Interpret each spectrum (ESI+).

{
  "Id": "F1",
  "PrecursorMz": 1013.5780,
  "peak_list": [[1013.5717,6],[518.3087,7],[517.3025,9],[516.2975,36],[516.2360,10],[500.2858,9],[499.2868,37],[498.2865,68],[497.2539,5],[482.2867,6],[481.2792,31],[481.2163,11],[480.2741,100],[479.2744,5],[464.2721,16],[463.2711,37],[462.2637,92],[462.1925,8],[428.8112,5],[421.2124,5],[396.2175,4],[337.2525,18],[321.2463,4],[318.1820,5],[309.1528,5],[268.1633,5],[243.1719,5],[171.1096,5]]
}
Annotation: Ion formula probably C52H89N2O13S2+. This ion alone may not settle the call. Retention time: 282 s.
Peak formulas, by exact mass: 1013.5717 C52H89N2O13S2+ (precursor); 516.2975 C26H46NO7S+; 482.2867 C33H40NS+; 463.2711 C23H43O7S+; 462.2637 C29H36NO4+; 421.2124 C25H29N2O4+; 337.2525 C24H33O+; 309.1528 C13H25O8+

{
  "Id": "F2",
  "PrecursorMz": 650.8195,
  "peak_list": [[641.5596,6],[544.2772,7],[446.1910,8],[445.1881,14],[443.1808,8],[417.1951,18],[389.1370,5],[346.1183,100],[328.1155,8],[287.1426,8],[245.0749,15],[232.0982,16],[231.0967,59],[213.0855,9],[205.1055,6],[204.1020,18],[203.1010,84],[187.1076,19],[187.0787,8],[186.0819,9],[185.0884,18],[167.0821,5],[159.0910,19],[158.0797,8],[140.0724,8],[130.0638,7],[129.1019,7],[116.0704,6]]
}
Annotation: Small ions: 159.0910 C10H11N2+, 129.1019 C6H13N2O+, 116.0704 C5H10NO2+. No formula scored well. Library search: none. Retention time: 225 s.

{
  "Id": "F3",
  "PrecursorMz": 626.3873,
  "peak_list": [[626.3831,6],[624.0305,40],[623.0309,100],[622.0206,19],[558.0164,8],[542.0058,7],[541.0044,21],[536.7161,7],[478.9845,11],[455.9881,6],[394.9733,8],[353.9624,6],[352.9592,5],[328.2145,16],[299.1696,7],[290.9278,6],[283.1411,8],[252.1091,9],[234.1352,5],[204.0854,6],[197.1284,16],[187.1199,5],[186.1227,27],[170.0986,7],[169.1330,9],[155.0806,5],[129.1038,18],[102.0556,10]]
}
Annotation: Ion formula probably C29H52N7O8+. This scan alone may not settle the call. Some main peaks are unassigned, so the spectrum may be mixed. Retention time: 206 s.

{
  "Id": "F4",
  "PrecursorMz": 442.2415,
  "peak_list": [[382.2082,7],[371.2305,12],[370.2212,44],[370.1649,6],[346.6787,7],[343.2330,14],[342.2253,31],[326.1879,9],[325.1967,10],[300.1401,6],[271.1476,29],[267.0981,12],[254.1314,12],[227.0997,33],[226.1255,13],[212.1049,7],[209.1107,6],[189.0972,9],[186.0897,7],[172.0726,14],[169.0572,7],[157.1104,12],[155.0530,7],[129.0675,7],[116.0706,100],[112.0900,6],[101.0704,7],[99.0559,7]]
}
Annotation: Small ions: 116.0706 C5H10NO2+, 101.0704 C4H9N2O+. No formula scored well. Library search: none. Retention time: 158 s.

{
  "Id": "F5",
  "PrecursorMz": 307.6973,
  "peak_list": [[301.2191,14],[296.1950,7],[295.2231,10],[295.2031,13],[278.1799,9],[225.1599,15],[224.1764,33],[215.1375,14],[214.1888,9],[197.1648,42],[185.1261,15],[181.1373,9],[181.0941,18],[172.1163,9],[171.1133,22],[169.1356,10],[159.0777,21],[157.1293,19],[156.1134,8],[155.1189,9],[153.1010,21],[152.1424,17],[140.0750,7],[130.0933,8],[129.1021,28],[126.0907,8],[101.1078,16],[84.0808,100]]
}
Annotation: Small ions: 84.0808 C5H10N+. No formula scored well. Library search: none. Retention time: 197 s.

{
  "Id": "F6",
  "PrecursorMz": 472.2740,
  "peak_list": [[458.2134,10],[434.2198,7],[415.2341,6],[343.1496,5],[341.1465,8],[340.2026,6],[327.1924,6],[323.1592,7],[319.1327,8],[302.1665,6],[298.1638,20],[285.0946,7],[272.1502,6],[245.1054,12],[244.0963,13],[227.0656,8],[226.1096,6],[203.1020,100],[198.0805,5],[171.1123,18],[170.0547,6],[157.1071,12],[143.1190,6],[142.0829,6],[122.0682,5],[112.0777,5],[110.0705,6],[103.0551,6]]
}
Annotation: Small ions: 171.1123 C8H15N2O2+, 110.0705 C5H8N3+. No formula scored well. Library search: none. Retention time: 188 s.

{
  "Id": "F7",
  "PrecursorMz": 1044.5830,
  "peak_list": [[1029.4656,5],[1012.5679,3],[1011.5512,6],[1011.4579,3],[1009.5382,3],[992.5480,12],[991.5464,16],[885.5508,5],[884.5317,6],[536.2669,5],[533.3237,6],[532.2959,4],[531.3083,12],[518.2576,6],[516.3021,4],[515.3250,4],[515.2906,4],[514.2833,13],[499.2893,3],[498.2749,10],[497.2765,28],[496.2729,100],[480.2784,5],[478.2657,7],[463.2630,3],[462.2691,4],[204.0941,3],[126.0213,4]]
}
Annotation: Likely formula C26H43NO7S ([2M+NH4]+, ion C52H90N3O14S2+). This ion alone may not settle the call. Retention time: 265 s.
Peak formulas, by exact mass: 992.5480 C48H86N3O14S2+ (C4H4 lost); 991.5464 C48H85N3O14S2+•

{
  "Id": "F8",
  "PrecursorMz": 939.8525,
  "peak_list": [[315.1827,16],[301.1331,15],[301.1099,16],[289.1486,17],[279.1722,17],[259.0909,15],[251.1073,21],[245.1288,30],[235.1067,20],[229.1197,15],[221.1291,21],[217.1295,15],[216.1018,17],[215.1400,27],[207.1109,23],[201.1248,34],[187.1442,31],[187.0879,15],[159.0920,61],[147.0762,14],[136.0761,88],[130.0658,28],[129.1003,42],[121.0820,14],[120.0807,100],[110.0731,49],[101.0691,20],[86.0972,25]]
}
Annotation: Small ions: 147.0762 C5H11N2O3+, 120.0807 C8H10N+. No formula scored well. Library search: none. Retention time: 324 s.

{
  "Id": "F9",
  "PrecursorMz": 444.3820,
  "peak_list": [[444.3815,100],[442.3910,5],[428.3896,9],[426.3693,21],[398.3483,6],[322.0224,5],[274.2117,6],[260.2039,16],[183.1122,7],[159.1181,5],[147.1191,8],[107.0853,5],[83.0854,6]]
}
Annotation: Small ions: 107.0853 C8H11+, 83.0854 C6H11+. No formula scored well. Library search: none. Retention time: 308 s.

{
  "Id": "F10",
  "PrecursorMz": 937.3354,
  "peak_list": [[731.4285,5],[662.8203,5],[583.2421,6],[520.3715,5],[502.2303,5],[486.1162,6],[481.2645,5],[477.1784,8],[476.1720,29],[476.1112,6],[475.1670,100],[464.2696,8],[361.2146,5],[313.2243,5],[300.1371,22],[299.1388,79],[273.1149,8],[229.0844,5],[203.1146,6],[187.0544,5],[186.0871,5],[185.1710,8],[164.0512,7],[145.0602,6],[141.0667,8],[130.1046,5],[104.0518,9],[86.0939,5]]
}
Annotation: Tentatively Bilirubin diglucuronide, C=CC1=C(C)C(=Cc2[nH]c(Cc3[nH]c(C=C4NC(=O)C(C)=C4C=C)c(C)c3CCC(=O)OC3OC(C(=O)O)C(O)C(O)C3O)c(CCC(=O)OC3OC(C(=O)O)C(O)C(O)C3O)c2C)NC1=O or a related isomer (C45H52N4O18, [M+H]+). Class: Tetrapyrroles and derivatives. Retention time: 302 s.
Peak formulas, by exact mass: 486.1162 C27H20NO8+; 476.1112 C29H18NO6+; 361.2146 C25H29O2+; 300.1371 C21H18NO+; 299.1388 C17H19N2O3+; 229.0844 C14H13O3+; 186.0871 C7H12N3O3+; 145.0602 C5H9N2O3+
Structure candidates for C45H52N4O18 [M+H]+, most likely first: Bilirubin diglucuronide, C=CC1=C(C)C(=Cc2[nH]c(Cc3[nH]c(C=C4NC(=O)C(C)=C4C=C)c(C)c3CCC(=O)OC3OC(C(=O)O)C(O)C(O)C3O)c(CCC(=O)OC3OC(C(=O)O)C(O)C(O)C3O)c2C)NC1=O (30%); C=CC1=C(C)C(OC(=O)C2OC(O)C(O)C(O)C2O)=NC1=Cc1[nH]c(Cc2[nH]c(C=C3N=C(OC(=O)C4OC(O)C(O)C(O)C4O)C(C=C)=C3C)c(C)c2CCC(=O)O)c(CCC(=O)O)c1C (4%); not listed (66%)

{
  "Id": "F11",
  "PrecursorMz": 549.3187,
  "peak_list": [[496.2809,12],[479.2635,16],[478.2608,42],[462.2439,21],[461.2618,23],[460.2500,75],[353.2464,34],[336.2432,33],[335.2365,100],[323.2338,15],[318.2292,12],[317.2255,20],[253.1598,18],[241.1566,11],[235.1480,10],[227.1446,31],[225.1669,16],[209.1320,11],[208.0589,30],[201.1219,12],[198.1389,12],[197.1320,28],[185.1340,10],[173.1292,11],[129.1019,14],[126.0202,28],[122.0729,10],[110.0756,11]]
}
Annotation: Ion formula probably C26H49N2O8S+. Class: Steroids and steroid derivatives. Retention time: 232 s.
Peak formulas, by exact mass: 478.2608 C26H40NO5S+ (H9NO3 lost); 462.2439 C26H38O5S+•; 460.2500 C26H38NO4S+ (H11NO4 lost); 317.2255 C16H33N2O2S+; 235.1480 C18H19+; 225.1669 C14H25S+; 208.0589 C10H10NO4+; 201.1219 C9H17N2O3+; 198.1389 C15H18+•; 197.1320 C15H17+; 129.1019 C6H13N2O+
Structure candidates for C26H45NO8S [M+NH4]+, most likely first: CC(CCC(=O)NCCS(=O)(=O)O)C1CCC2C3C(O)CC4C(O)C(O)CCC4(C)C3CC(O)C12C (23%); CC(CCC(=O)NCCS(=O)(=O)O)C1CCC2(O)C3C(O)CC4CC(O)CC(O)C4(C)C3CCC12C (8%); not listed (69%)

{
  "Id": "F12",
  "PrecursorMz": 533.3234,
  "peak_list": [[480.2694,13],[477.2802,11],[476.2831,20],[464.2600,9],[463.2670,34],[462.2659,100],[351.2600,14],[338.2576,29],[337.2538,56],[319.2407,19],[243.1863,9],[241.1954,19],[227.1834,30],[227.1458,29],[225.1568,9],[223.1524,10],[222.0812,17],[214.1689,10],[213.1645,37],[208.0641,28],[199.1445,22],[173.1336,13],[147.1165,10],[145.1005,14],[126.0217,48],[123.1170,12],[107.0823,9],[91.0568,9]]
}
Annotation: [M+NH4]+ of C26H45NO7S; probably Taurocholic acid, CC(CCC(=O)NCCS(=O)(=O)O)C1CCC2C3C(O)CC4CC(O)CCC4(C)C3CC(O)C12C or a near isomer. Class: Steroids and steroid derivatives. Retention time: 292 s.
Peak formulas, by exact mass: 462.2659 C26H40NO4S+ (H9NO3 lost); 337.2538 C21H37OS+; 227.1458 C13H23OS+; 222.0812 C11H14N2OS+•; 208.0641 C7H14NO4S+; 199.1445 C10H19N2O2+; 147.1165 C11H15+; 145.1005 C11H13+; 126.0217 C2H8NO3S+; 123.1170 C9H15+; 91.0568 C4H11S+

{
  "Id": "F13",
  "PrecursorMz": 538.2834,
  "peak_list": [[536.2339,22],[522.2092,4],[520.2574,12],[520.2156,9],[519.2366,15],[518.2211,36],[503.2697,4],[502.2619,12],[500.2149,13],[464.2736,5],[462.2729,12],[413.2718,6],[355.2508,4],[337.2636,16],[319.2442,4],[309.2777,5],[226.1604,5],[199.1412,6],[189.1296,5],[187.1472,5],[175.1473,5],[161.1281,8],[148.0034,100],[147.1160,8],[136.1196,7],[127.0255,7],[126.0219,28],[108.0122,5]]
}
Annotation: Precursor loses 2 H2O to 502.2619. Small ions: 161.1281 C7H17N2O2+, 147.1160 C11H15+. No formula scored well. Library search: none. Retention time: 247 s.

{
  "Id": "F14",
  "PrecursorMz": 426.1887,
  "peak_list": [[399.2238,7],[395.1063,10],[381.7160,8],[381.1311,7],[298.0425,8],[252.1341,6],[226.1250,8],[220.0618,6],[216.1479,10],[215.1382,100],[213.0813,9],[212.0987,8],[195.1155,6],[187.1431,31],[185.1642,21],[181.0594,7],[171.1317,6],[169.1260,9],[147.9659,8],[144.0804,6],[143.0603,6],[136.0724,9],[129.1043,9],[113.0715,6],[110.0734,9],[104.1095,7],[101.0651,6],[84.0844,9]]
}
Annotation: Small ions: 144.0804 C10H10N+, 143.0603 C9H7N2+. No formula scored well. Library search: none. Retention time: 207 s.

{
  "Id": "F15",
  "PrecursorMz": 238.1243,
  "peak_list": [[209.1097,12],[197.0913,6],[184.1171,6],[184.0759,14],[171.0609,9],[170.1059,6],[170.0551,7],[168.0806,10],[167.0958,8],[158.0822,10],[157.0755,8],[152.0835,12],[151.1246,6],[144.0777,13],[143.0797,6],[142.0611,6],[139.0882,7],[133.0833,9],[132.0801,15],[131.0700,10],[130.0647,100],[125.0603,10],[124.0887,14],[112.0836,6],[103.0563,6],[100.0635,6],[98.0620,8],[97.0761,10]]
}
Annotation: Small ions: 132.0801 C9H10N+. No formula scored well. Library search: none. Retention time: 189 s.

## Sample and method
Organism or sample type: Mus musculus
Instrument: maXis
This injection: treatment: antibiotics and bile acid gavage; material: liver
Study: Antibiotic Mice Liver data
